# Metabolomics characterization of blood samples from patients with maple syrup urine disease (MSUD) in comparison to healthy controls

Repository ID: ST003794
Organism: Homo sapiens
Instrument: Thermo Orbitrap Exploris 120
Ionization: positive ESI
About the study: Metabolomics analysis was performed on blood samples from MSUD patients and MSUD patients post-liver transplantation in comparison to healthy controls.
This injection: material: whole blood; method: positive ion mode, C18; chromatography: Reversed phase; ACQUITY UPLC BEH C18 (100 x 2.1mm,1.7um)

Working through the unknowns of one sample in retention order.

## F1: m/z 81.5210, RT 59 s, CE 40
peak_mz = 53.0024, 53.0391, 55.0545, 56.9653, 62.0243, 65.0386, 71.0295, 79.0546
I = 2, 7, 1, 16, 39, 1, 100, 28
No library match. Formula: undetermined. The spectrum may be mixed.

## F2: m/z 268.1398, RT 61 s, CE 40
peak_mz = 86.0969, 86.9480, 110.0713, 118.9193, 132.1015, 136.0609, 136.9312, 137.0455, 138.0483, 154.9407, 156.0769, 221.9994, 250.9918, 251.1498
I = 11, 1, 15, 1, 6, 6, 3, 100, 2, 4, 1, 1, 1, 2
Likely formula C11H17N5O3 ([M+H]+, ion C11H18N5O3+). Likely class: Carboxylic acids and derivatives. This scan alone may not settle the call. (p = 0.84).
Peak formulas, by exact mass: 86.0969 = C5H12N+; 110.0713 = C5H8N3+; 132.1015 = C6H14NO2+; 136.0609 = C5H6N5+; 137.0455 = C5H5N4O+

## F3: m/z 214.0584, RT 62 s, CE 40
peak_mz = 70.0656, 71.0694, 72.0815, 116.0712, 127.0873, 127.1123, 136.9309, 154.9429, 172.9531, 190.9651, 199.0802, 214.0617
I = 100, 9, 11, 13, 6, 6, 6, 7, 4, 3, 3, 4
Likely Citrulline, NC(=O)NCCCC(N)C(=O)O (C6H13N3O3, [M+K]+). Likely class: Carboxylic acids and derivatives. This ion alone may not settle the call. (p = 0.86).
Peak formulas, by exact mass: 70.0656 = C4H8N+; 72.0815 = C4H10N+; 116.0712 = C5H10NO2+ from *CCCC(N)C(=O)O; 127.0873 = C6H11N2O+ loss of H2KNO2

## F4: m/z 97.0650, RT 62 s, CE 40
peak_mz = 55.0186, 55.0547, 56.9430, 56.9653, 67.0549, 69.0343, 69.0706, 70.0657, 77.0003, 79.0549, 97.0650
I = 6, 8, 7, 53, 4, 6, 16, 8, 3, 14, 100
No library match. Formula: undetermined. Mass differences fit H2O to 79.0549, CO to 69.0706, C2H4 to 69.0343, C2H2O to 55.0547. Small ions: 79.0549 C6H7+, 67.0549 C5H7+, 55.0547 C4H7+.

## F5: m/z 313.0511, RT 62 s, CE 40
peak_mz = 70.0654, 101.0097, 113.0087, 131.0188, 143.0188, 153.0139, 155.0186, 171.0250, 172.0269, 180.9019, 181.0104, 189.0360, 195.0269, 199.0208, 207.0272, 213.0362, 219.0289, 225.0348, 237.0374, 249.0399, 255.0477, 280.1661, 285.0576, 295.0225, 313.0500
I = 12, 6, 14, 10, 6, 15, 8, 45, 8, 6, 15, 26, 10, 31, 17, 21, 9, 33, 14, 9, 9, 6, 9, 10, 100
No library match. Formula: undetermined. Mass differences fit CO to 285.0576, C5H8O4 to 181.0104. Small ions: 70.0654 C4H8N+. Often a marker: 70.0654 (proline immonium); isomers are possible.

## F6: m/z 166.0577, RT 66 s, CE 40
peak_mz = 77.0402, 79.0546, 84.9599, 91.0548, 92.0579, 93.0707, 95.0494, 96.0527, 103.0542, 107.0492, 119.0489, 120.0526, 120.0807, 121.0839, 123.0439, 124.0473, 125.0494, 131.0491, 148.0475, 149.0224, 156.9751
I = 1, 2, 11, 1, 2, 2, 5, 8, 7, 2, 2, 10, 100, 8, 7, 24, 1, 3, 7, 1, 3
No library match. Formula: undetermined. Small ions: 120.0807 C8H10N+, 103.0542 C8H7+. Often a marker: 120.0807 (phenylalanine immonium); isomers are possible. The spectrum may be mixed.

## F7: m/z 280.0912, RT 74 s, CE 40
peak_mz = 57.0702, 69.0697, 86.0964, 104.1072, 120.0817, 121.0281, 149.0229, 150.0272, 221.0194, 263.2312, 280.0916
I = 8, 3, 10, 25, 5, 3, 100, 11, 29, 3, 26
Likely Glycero-3-phosphocholine, C[N+](C)(C)CCOP(=O)([O-])OCC(O)CO (C8H20NO6P, [M+Na]+).

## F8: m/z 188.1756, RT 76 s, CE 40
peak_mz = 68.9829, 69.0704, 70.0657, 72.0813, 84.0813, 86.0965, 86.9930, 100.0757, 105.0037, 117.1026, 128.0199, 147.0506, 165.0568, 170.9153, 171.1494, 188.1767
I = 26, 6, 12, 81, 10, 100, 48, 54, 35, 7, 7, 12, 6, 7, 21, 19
Likely N1-Acetylspermidine, CC(=O)NCCCNCCCCN (C9H21N3O, [M+H]+). Likely class: Carboximidic acids and derivatives. (p = 0.72).
Peak formulas, by exact mass: 69.0704 = C5H9+; 70.0657 = C4H8N+; 72.0813 = C4H10N+ from *CCCCN; 84.0813 = C5H10N+; 86.0965 = C5H12N+; 100.0757 = C5H10NO+ from *CCCNC(C)=O; 117.1026 = C5H13N2O+ from *NCCCNC(C)=O; 171.1494 = C9H19N2O+ loss of NH3; 188.1767 = C9H22N3O+ precursor
Candidates for C9H21N3O [M+H]+, with the chance of each: N1-Acetylspermidine, CC(=O)NCCCNCCCCN, p=72%; not listed, p=28%

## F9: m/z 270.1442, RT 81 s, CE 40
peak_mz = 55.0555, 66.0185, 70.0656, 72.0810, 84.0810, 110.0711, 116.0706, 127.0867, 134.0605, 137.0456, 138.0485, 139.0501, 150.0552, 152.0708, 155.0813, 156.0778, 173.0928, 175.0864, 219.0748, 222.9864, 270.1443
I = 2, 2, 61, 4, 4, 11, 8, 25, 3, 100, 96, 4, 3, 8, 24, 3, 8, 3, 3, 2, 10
Best ion formula, uncertain: C12H20N3O4+. The call may need more than this one scan. Some main peaks are unassigned, so the spectrum may be mixed. The spectrum may be mixed.

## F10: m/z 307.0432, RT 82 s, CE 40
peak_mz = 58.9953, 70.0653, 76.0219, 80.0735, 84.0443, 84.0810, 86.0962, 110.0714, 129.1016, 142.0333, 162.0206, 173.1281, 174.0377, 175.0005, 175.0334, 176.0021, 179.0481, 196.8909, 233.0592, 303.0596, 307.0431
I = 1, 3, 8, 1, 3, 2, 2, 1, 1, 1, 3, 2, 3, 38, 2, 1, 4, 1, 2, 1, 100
Likely Inosine, O=c1nc[nH]c2c1ncn2C1OC(CO)C(O)C1O (C10H12N4O5, [M+K]+). Likely class: Purine nucleosides. This ion alone may not settle the call. (p = 0.85).
Peak formulas, by exact mass: 70.0653 = C4H8N+; 84.0443 = C4H6NO+; 84.0810 = C5H10N+; 175.0005 = C4H8KO5+; 307.0431 = C10H12KN4O5+ precursor

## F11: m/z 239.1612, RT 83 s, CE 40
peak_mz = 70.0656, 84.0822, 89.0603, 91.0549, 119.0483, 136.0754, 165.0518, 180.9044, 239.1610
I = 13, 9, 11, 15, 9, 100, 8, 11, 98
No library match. Formula: undetermined. Small ions: 89.0603 C4H9O2+.

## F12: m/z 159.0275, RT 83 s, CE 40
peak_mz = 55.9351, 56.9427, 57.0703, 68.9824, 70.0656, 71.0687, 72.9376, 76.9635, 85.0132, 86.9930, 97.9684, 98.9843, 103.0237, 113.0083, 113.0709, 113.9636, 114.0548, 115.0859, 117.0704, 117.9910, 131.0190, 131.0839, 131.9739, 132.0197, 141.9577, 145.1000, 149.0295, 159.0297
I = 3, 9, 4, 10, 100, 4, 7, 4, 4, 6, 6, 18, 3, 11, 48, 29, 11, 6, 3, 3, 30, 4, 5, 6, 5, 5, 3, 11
Ion formula C5H4N4NaO+; adduct and structure open. Possibly formed in the source. Some main peaks are unassigned, so the spectrum may be mixed. The spectrum may be mixed.

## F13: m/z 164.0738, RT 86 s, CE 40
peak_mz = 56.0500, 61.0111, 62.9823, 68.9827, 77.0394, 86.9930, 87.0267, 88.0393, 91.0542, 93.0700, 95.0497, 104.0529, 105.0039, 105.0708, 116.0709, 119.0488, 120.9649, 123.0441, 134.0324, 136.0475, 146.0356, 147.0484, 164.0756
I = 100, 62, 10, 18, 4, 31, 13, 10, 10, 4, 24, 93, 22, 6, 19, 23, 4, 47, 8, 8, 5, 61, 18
Ion formula C6H14NO2S+; adduct and structure open. This scan alone may not settle the call. (p = 0.98).
Peak formulas, by exact mass: 56.0500 = C3H6N+; 61.0111 = C2H5S+; 77.0394 = C6H5+ loss of H9NO2S; 87.0267 = C4H7S+ loss of C2H7NO2; 88.0393 = C3H6NO2+ loss of C3H8S; 95.0497 = C6H7O+ loss of H7NOS; 104.0529 = C4H10NS+ loss of C2H4O2; 116.0709 = C5H10NO2+ loss of CH4S; 147.0484 = C6H11O2S+ loss of NH3; 164.0756 = C6H14NO2S+ precursor

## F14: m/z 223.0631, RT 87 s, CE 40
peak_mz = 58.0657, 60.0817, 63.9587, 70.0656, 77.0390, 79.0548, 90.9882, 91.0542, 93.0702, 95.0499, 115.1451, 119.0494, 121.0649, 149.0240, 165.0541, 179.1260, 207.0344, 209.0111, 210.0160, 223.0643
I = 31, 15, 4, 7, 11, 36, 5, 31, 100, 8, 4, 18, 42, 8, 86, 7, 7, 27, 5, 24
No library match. Formula: undetermined. Small ions: 121.0649 C8H9O+, 93.0702 C7H9+, 91.0542 C7H7+, 79.0548 C6H7+, 77.0390 C6H5+, 70.0656 C4H8N+, 58.0657 C3H8N+. Often a marker: 91.0542 (benzyl or tropylium); isomers are possible.

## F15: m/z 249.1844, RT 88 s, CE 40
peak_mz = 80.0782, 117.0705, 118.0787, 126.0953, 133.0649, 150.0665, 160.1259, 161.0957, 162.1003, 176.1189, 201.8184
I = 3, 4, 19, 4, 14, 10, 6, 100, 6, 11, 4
Likely formula C16H24O2 ([M+H]+, ion C16H25O2+). (p = 0.76).
Peak formulas, by exact mass: 118.0787 = C9H10+•; 133.0649 = C9H9O+; 161.0957 = C11H13O+ loss of C5H12O; 176.1189 = C12H16O+•
